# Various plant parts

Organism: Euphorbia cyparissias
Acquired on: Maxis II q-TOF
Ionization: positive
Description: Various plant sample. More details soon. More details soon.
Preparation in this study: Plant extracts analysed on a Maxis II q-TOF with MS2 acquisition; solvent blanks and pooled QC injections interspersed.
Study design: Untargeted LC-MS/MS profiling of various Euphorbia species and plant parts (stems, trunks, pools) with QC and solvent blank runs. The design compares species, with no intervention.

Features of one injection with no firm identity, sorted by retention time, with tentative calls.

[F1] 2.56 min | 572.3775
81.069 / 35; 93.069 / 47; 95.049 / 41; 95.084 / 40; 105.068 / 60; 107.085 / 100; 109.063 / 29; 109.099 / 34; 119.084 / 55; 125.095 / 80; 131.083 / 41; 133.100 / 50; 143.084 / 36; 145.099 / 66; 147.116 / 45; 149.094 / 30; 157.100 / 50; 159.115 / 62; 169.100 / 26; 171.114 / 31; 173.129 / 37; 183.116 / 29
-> The ion is C30H54NO9+. A better scan would help confirm this.

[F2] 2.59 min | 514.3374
81.070 / 38 <C6H9+>; 91.054 / 38 <C7H7+>; 93.069 / 58 <C7H9+>; 95.048 / 37 <C6H7O+>; 95.084 / 39; 101.058 / 31; 105.069 / 74 <C8H9+>; 107.085 / 90 <C8H11+>; 119.085 / 57 <C9H11+>; 121.102 / 41 <C9H13+>; 125.094 / 79; 131.084 / 48 <C10H11+>; 133.100 / 50 <C10H13+>; 143.084 / 42; 145.100 / 66 <C11H13+>; 147.117 / 43 <C11H15+>; 149.098 / 37; 157.099 / 36; 159.116 / 83 <C12H15+>; 161.131 / 27 <C12H17+>; 171.116 / 48 <C13H15+>; 514.335 / 100 <C27H48NO8+ precursor>
-> C27H48NO8+; most likely C27H44O8 as [M+NH4]+. No structure assigned.

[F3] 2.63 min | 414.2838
81.070 / 73 <C6H9+>; 93.070 / 70 <C7H9+>; 95.085 / 53 <C7H11+>; 105.070 / 43 <C8H9+>; 107.086 / 96 <C8H11+>; 109.101 / 58 <C8H13+>; 119.087 / 83; 121.100 / 40 <C9H13+>; 125.096 / 44 <C8H13O+>; 131.085 / 74 <C10H11+>; 133.102 / 58 <C10H13+>; 143.085 / 66 <C11H11+>; 145.100 / 94 <C11H13+>; 147.115 / 47; 159.115 / 100; 161.130 / 50; 171.115 / 58; 173.133 / 51 <C13H17+>; 175.145 / 52; 177.127 / 38 <C12H17O+>; 199.146 / 52; 293.157 / 47
-> Ion formula probably C22H40NO6+.

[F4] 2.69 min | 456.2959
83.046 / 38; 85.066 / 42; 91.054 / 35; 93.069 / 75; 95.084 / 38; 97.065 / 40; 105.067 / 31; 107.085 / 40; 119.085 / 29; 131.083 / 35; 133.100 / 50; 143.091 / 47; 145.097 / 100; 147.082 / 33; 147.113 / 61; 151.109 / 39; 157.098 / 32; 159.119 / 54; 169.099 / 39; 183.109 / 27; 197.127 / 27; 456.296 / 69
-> Ion formula probably C24H42NO7+. Much of the strong signal is not assigned to this ion.

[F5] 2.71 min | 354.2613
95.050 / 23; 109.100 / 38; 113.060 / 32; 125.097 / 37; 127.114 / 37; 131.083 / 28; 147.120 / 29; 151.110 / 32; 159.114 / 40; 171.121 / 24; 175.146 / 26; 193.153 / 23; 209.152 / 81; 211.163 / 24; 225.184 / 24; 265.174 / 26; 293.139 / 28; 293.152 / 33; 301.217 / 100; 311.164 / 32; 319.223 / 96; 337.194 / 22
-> Ion formula probably C20H36NO4+. Much of the strong signal is not assigned to this ion.

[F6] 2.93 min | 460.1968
137.059 / 27 <C8H9O2+>; 161.060 / 32 <C10H9O2+>; 199.076 / 11 <C13H11O2+>; 291.100 / 57; 292.101 / 5; 323.127 / 100 <C20H19O4+ (loss of C4H11NO4)>; 324.131 / 14; 351.113 / 4; 351.126 / 5; 383.148 / 37 <C22H23O6+ (loss of C2H7NO2)>; 384.150 / 10
-> [M+NH4]+ of C24H26O8; best candidate, uncertain: Dimeric coniferyl acetate, COc1cc(C2Oc3c(OC)cc(C=CCOC(C)=O)cc3C2COC(C)=O)ccc1O.
Candidates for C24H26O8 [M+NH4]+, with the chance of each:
- Dimeric coniferyl acetate, COc1cc(C2Oc3c(OC)cc(C=CCOC(C)=O)cc3C2COC(C)=O)ccc1O, p=0.57
- other, p=0.43

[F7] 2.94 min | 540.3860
81.069 / 24 <C6H9+>; 95.084 / 31; 105.068 / 31; 107.085 / 69 <C8H11+>; 109.101 / 33 <C8H13+>; 119.083 / 35; 121.099 / 27; 125.096 / 100 <C8H13O+>; 131.083 / 33; 133.099 / 36; 135.116 / 35 <C10H15+>; 145.101 / 48 <C11H13+>; 147.114 / 29; 149.094 / 23; 159.115 / 31; 161.131 / 27 <C12H17+>; 171.117 / 42 <C13H15+>; 173.131 / 25 <C13H17+>; 183.118 / 28 <C14H15+>; 185.132 / 28 <C14H17+>; 199.147 / 27 <C15H19+>; 505.311 / 35
-> C30H54NO7+; most likely C30H50O7 as [M+NH4]+. No structure assigned.

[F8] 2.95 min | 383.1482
107.084 / 7; 119.087 / 6 <C9H11+>; 137.058 / 50; 161.057 / 70; 161.129 / 6; 162.063 / 6; 163.109 / 7; 199.074 / 22 <C13H11O2+ (loss of C9H12O4)>; 199.145 / 10; 231.076 / 6; 259.069 / 6; 260.080 / 9; 263.106 / 21 <C18H15O2+ (loss of C4H8O4)>; 291.100 / 100 <C19H15O3+ (loss of C3H8O3)>; 292.109 / 37 <C19H16O3+•>; 295.129 / 6; 323.125 / 92 <C20H19O4+ (loss of C2H4O2)>; 324.130 / 15; 349.238 / 21; 351.120 / 20 <C21H19O5+ (loss of CH4O)>; 365.273 / 6; 367.243 / 13
-> C22H23O6+; most likely C22H24O7 as [M+H-H2O]+. No structure assigned. A better scan would help confirm this.

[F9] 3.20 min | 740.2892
88.077 / 6; 105.032 / 15; 175.076 / 7 <C11H11O2+>; 193.084 / 8; 203.071 / 6 <C12H11O3+>; 217.086 / 5 <C13H13O3+>; 221.078 / 5; 233.079 / 6 <C13H13O4+>; 291.120 / 10; 292.127 / 5; 295.138 / 5 <C12H23O8+>; 313.147 / 13; 331.158 / 8 <C12H27O10+>; 341.135 / 14; 359.145 / 31 <C27H19O+>; 377.155 / 13 <C27H21O2+>; 401.158 / 7 <C22H25O7+>; 419.161 / 15; 461.185 / 7 <C17H33O14+>; 479.190 / 100 <C24H31O10+>; 480.198 / 20; 601.224 / 18 <C31H37O12+ (loss of C7H9NO2)>
-> Likely Kansuinine B, C=C1C(OC(=O)c2ccccc2)C(O)C(=O)C(C)(C)C2OC2C(C)C(=O)C2(OC(C)=O)C(C1OC(=O)c1ccccc1)C(OC(C)=O)C(C)(O)C2O or a close isomer (C38H42O14, [M+NH4]+).
Candidates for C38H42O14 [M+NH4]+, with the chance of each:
- Kansuinine B, C=C1C(OC(=O)c2ccccc2)C(O)C(=O)C(C)(C)C2OC2C(C)C(=O)C2(OC(C)=O)C(C1OC(=O)c1ccccc1)C(OC(C)=O)C(C)(O)C2O, p=0.30
- kansuinin C, C=C1C(OC(=O)c2ccccc2)C(O)C(=O)C(C)(C)C2OC2C(C)C(=O)C2(O)C(C1OC(=O)c1ccccc1)C(OC(C)=O)C(C)(O)C2OC(C)=O, p=0.06
- other, p=0.64

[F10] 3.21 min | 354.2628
107.086 / 47 <C8H11+>; 109.100 / 87; 121.100 / 58 <C9H13+>; 125.095 / 46 <C8H13O+>; 133.103 / 67; 135.117 / 83 <C10H15+>; 145.101 / 81 <C11H13+>; 147.116 / 50 <C11H15+>; 149.095 / 66 <C10H13O+>; 151.112 / 49 <C10H15O+>; 155.107 / 58 <C9H15O2+ (loss of C11H21NO2)>; 159.116 / 63 <C12H15+ (loss of C8H21NO4)>; 161.130 / 52; 163.115 / 44; 171.116 / 58 <C13H15+ (loss of C7H21NO4)>; 173.133 / 100 <C13H17+ (loss of C7H19NO4)>; 185.134 / 79 <C14H17+ (loss of C6H19NO4)>; 203.144 / 66; 209.146 / 46; 219.175 / 52 <C15H23O+ (loss of C5H13NO3)>; 301.216 / 93 <C20H29O2+ (loss of 2 H2O + NH3)>; 303.231 / 72
-> C20H36NO4+; most likely C20H32O4 as [M+NH4]+. No structure assigned.

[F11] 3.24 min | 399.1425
149.023 / 100 <C8H5O3+>; 150.026 / 7; 245.079 / 6 <C14H13O4+ (loss of C8H10O3)>; 263.090 / 8 <C14H15O5+ (loss of C8H8O2)>; 277.106 / 11 <C15H17O5+ (loss of C7H6O2)>; 299.091 / 9 <C17H15O5+ (loss of C5H8O2)>; 349.111 / 4; 367.116 / 20 <C21H19O6+ (loss of CH4O)>; 399.141 / 21 <C22H23O7+ precursor>
-> C22H23O7+; most likely C22H22O7 as [M+H]+. No structure assigned.

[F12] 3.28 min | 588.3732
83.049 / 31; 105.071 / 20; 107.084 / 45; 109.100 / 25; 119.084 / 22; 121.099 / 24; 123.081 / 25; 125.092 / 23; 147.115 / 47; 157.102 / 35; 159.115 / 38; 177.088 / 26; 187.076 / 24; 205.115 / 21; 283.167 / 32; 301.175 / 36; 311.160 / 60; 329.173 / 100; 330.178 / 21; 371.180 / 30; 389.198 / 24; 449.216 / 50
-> Fragments with one fitting formula: 157.102 C12H13+, 123.081 C8H11O+. Formula: undetermined. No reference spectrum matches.

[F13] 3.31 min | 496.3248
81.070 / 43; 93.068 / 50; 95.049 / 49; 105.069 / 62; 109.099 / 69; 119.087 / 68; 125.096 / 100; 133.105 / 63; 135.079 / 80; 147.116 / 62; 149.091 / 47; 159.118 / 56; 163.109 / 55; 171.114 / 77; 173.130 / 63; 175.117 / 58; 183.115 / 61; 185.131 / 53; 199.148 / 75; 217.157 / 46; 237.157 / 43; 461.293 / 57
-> The ion is C27H46NO7+.

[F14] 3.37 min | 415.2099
81.070 / 10 <C6H9+>; 93.069 / 13 <C7H9+>; 95.048 / 10 <C6H7O+>; 95.086 / 9 <C7H11+>; 107.085 / 25 <C8H11+>; 109.100 / 13 <C8H13+>; 119.085 / 100 <C9H11+>; 120.087 / 9; 121.098 / 7; 131.084 / 8; 135.082 / 34; 135.120 / 7; 145.100 / 8; 147.069 / 10; 147.114 / 16; 153.090 / 7 <C9H13O2+>; 159.118 / 17 <C12H15+>; 243.164 / 7; 255.177 / 7; 317.214 / 7; 379.251 / 7; 415.204 / 12
-> Ion formula probably C24H31O6+.
Candidates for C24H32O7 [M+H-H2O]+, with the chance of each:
- COCC(Cc1ccc(OC)c(OC)c1)C(COC)Cc1cc(OC)c2c(c1)OCO2, p=0.14
- other, p=0.86

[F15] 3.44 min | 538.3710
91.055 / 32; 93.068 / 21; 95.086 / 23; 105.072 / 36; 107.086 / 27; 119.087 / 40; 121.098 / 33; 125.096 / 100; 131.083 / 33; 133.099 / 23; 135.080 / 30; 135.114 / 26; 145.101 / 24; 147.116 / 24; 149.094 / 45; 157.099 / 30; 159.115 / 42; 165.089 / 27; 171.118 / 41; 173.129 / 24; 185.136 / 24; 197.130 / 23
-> Ion formula probably C30H52NO7+.

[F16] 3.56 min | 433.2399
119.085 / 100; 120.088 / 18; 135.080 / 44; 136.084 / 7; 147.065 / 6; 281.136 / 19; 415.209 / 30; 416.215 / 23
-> Losses from the precursor: NH3 to 416.215. Formula: undetermined. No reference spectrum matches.

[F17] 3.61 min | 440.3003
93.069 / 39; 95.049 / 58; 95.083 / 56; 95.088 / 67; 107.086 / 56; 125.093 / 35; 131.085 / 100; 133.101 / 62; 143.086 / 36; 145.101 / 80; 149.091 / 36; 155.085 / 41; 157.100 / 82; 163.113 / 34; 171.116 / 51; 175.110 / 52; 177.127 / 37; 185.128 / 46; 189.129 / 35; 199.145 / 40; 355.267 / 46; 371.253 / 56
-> The ion is C24H42NO6+.

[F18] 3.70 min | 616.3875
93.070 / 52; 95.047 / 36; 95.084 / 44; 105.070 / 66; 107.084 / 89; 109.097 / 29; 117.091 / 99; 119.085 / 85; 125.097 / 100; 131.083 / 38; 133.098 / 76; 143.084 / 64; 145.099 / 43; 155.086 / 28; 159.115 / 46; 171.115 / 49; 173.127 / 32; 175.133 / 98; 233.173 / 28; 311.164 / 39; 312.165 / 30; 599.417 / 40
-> Fragments with one fitting formula: 155.086 C12H11+, 125.097 C8H13O+, 105.070 C8H9+, 93.070 C7H9+. Formula: undetermined. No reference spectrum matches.

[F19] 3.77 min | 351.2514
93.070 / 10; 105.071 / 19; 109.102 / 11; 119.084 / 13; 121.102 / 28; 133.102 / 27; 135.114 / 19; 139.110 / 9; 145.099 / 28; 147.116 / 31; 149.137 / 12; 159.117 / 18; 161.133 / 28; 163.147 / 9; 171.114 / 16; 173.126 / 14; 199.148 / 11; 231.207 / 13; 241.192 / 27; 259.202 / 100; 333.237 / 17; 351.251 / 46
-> The ion is C21H35O4+. A better scan would help confirm this. Much of the strong signal is not assigned to this ion.

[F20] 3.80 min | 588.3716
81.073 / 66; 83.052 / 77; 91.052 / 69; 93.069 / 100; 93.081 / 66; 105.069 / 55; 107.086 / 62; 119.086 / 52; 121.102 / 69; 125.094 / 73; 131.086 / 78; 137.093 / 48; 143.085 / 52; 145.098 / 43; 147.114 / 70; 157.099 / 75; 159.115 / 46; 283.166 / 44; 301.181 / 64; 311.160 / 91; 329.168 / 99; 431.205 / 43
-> Ion formula probably C30H54NO10+. A better scan would help confirm this. Much of the strong signal is not assigned to this ion.

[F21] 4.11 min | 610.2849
123.080 / 25 <C8H11O+>; 159.080 / 30 <C11H11O+>; 161.094 / 20; 187.073 / 53; 187.110 / 19; 215.071 / 29 <C13H11O3+>; 219.099 / 55; 247.094 / 38; 261.111 / 36 <C15H17O4+>; 265.159 / 73 <C19H21O+>; 279.122 / 20 <C15H19O5+>; 283.165 / 100; 293.153 / 43 <C20H21O2+>; 301.178 / 31 <C19H25O3+>; 307.117 / 23 <C16H19O6+>; 311.165 / 65 <C20H23O3+>; 325.178 / 45 <C21H25O3+>; 329.178 / 24 <C13H29O9+>; 353.171 / 35; 385.195 / 32; 473.212 / 38; 533.232 / 71
-> The ion is C30H44NO12+.

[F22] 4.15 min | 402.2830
93.069 / 12 <C7H9+>; 95.086 / 16 <C7H11+>; 107.085 / 13 <C8H11+>; 119.087 / 11 <C9H11+>; 121.100 / 22 <C9H13+>; 131.086 / 12 <C10H11+>; 133.102 / 27 <C10H13+>; 145.101 / 13 <C11H13+>; 147.117 / 16 <C11H15+>; 159.116 / 27 <C12H15+>; 161.132 / 21 <C12H17+>; 173.132 / 23 <C13H17+>; 185.131 / 13 <C14H17+>; 229.141 / 17; 241.194 / 20 <C18H25+ (loss of C3H15NO6)>; 259.206 / 79 <C18H27O+ (loss of C3H13NO5)>; 269.173 / 28 <C15H25O4+ (loss of C6H15NO2)>; 275.199 / 19 <C18H27O2+ (loss of C3H13NO4)>; 309.206 / 15 <C18H29O4+ (loss of C3H11NO2)>; 333.240 / 11; 351.250 / 100; 352.256 / 18
-> C21H40NO6+; most likely C21H36O6 as [M+NH4]+. No structure assigned.
